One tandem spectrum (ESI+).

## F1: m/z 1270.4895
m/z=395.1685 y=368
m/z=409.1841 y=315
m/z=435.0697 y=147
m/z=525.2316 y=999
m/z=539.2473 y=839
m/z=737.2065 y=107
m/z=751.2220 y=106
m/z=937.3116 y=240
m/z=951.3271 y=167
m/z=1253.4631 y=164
Precursor loses NH3 to 1253.4631. RT 7.2 min.

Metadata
Organism or sample type: Streptomyces sp.
Mass spectrometer: Q Exactive
Preparation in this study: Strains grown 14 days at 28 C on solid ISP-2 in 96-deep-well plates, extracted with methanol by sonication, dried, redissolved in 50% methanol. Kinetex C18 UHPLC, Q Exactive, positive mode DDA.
Time: 14 days
Medium: ISP-2 agar
Extract: methanol
Material: culture extract
Method: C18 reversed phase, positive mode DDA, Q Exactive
Project: 100 actinobacteria strains in ISP-2 media
Repository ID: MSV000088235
